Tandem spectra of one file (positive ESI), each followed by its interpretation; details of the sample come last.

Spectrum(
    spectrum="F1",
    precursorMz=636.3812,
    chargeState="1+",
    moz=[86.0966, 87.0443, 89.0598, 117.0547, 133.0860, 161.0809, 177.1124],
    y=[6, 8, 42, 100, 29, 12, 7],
    label=["", "C4H7O2+", "C4H9O2+ from *CCOCCO", "C5H9O3+", "C6H13O3+ from *CCOCCOCCO", "C7H13O4+", "C8H17O4+ from *CCOCCOCCOCCO"]
)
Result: [M+NH4]+ of C27H54O15, probably COC(=O)COCCOCCOCCOCCOCCOCCOCCOCCOCCOCCOCCOCCO. Class: Carboxylic acids and derivatives. Confidence 0.73. RT 5.2 min.
Ranked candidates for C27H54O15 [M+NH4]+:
- COC(=O)COCCOCCOCCOCCOCCOCCOCCOCCOCCOCCOCCOCCO: 73%
- O=C(O)CCOCCOCCOCCOCCOCCOCCOCCOCCOCCOCCOCCOCCO: 6%
- none of these: 21%

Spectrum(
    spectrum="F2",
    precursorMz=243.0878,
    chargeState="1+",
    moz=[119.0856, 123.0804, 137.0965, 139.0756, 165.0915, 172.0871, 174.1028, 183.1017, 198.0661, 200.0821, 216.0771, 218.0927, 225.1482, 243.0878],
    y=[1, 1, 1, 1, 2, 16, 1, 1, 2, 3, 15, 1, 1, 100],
    label=["C9H11+", "", "", "", "", "C10H10N3+ loss of C2HNO2", "", "", "C11H8N3O+ loss of CH3NO", "C11H10N3O+ loss of HNCO", "C11H10N3O2+ loss of HCN", "", "", "precursor"]
)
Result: [M+H]+ of C12H10N4O2; probably lumichrome, Cc1cc2nc3[nH]c(=O)[nH]c(=O)c3nc2cc1C or a near isomer. Class: Pteridines and derivatives. Confidence 0.89. RT 5.3 min.

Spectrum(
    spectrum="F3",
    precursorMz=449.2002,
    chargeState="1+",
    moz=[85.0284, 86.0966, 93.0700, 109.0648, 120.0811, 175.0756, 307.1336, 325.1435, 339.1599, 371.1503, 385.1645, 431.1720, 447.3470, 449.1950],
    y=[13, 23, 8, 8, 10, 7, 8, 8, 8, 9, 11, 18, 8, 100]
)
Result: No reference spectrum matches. No confident formula. By mass alone: 120.0811 C8H10N+, 109.0648 C7H9O+, 93.0700 C7H9+, 86.0966 C5H12N+, 85.0284 C4H5O2+. Possible markers: 120.0811 (phenylalanine immonium), 86.0966 (leucine or isoleucine immonium). RT 5.3 min.

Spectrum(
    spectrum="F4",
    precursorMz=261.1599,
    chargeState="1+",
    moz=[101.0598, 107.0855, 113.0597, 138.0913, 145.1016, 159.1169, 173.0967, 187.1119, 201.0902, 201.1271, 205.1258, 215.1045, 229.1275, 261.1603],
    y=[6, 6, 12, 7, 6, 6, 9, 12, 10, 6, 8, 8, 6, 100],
    label=["C5H9O2+", "C8H11+", "C6H9O2+", "C8H12NO+", "C11H13+", "C12H15+", "C12H13O+ loss of C3H8N2O", "C13H15O+ loss of C2H6N2O", "C13H13O2+ loss of C2H8N2", "C14H17O+ loss of CH4N2O", "", "", "", "precursor"]
)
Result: Best ion formula, uncertain: C15H21N2O2+. Confidence 0.58. RT 5.3 min.

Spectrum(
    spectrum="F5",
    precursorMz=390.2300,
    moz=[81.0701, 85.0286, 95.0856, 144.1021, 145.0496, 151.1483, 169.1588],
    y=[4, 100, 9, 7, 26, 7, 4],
    label=["C6H9+", "C4H5O2+", "C7H11+", "C7H14NO2+", "C6H9O4+", "C11H19+", "C11H21O+"]
)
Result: Best ion formula, uncertain: C22H32NO5+. Confidence 0.75. RT 5.3 min.

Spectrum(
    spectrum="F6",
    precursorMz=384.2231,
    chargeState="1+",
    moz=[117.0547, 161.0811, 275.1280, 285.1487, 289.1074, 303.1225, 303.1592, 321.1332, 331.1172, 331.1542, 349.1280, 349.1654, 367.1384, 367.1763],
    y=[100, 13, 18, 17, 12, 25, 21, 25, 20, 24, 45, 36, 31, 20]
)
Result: Ion C16H34NO9+, likely [M+NH4]+ of C16H30O9; structure open. Some main peaks are unassigned, so the spectrum may be mixed. RT 5.3 min.

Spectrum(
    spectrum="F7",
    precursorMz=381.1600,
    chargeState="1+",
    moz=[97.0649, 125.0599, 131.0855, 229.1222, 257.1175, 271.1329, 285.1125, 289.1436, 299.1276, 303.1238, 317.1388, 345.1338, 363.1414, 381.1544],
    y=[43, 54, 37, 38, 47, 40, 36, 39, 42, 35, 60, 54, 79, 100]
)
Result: Likely calcium adduct ion: CaC13H31N3O5S+. A better scan would help confirm this. Confidence 0.72. RT 5.3 min.

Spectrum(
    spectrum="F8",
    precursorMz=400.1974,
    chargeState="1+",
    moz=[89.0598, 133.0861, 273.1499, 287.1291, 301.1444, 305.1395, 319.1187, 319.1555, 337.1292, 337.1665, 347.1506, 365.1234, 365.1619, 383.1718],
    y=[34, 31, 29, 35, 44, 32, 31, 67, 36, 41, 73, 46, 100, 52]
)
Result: Ion C19H30NO8+, likely [M+NH4]+ of C19H26O8; structure open. RT 5.4 min.

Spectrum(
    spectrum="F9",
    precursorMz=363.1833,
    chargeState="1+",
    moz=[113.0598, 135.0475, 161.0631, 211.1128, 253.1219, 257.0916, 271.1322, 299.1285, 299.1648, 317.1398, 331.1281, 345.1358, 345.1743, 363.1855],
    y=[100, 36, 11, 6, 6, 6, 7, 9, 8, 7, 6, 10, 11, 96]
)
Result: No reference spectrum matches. No confident formula. By mass alone: 113.0598 C6H9O2+. RT 5.4 min.

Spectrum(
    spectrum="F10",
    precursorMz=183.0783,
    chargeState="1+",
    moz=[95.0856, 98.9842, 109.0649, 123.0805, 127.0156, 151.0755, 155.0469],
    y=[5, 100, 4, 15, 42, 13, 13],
    label=["", "H4O4P+ loss of C6H12", "", "", "C2H8O4P+ loss of C4H8", "", "C4H12O4P+ loss of C2H4"]
)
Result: C6H15O4P, seen as [M+H]+; assigned to Triethyl phosphate, CCOP(=O)(OCC)OCC. Class: Organic phosphoric acids and derivatives. A better scan would help confirm this. Confidence 0.91. RT 5.4 min.
Ranked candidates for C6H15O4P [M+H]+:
- Triethyl phosphate, CCOP(=O)(OCC)OCC: 91%
- none of these: 9%

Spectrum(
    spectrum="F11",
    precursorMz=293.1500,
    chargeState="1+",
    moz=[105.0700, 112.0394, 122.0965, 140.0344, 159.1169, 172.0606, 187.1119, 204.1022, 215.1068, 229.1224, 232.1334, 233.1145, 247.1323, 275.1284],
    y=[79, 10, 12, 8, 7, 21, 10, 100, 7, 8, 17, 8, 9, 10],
    label=["C8H9+", "C5H6NO2+", "C8H12N+", "C6H6NO3+", "C12H15+", "C7H10NO4+", "C13H15O+", "C12H14NO2+ loss of C3H7NO2", "C14H15O2+ loss of CH6N2O2", "", "C14H18NO2+ loss of CH3NO2", "", "", ""]
)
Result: Ion C15H21N2O4+, likely [M+H]+ of C15H20N2O4; structure open. Confidence 0.84. RT 5.4 min.
Ranked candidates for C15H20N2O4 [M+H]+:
- CC(NC(=O)CCC(=O)NCCc1ccccc1)C(=O)O: 19%
- none of these: 81%

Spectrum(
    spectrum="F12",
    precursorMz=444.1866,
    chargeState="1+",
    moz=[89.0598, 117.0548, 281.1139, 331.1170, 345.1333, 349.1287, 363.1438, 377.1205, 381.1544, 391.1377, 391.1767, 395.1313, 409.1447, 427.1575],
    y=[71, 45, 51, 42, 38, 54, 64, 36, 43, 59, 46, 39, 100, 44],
    label=["C4H9O2+", "C5H9O3+", "", "C18H19O6+", "C19H21O6+ loss of CH9NO4", "C18H21O7+ loss of C2H9NO3", "C19H23O7+ loss of CH7NO3", "", "C19H25O8+ loss of CH5NO2", "C20H23O8+ loss of 2 H2O + NH3", "", "", "", ""]
)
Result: Ion C20H30NO10+, likely [M+NH4]+ of C20H26O10; structure open. Confidence 0.93. RT 5.4 min.

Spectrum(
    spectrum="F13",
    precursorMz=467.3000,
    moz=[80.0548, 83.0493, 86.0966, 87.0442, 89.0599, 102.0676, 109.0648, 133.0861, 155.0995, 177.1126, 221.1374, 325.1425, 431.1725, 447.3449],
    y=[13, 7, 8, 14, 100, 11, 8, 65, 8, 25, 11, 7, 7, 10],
    label=["", "C5H7O+", "", "C4H7O2+", "", "", "C7H9O+", "", "", "", "", "", "", ""]
)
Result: Best ion formula, uncertain: C26H43O7+. A better scan would help confirm this. Confidence 0.86. RT 5.4 min.

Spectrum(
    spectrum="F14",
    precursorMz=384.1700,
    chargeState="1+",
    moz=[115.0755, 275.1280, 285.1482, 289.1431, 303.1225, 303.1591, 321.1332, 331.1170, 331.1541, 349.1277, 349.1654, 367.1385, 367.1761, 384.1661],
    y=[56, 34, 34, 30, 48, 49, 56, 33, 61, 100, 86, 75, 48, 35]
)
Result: Reads as metal adduct ion. Confidence 0.78. RT 5.4 min.

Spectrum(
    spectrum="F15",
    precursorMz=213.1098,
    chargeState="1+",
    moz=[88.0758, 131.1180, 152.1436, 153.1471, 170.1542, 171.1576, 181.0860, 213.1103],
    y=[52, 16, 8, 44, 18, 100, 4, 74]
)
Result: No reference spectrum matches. No confident formula. By mass alone: 131.1180 C6H15N2O+, 88.0758 C4H10NO+. RT 5.5 min.

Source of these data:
Source given for the study: environmental samples
Acquired on: Q Exactive
Study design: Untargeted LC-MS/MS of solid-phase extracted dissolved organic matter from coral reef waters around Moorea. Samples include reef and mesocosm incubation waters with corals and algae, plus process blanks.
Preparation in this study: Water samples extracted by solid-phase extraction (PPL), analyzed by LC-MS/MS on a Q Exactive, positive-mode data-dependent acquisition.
Setting: coral reef, Moorea
Material: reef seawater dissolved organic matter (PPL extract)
Extract: solid-phase extraction (PPL)
Dataset: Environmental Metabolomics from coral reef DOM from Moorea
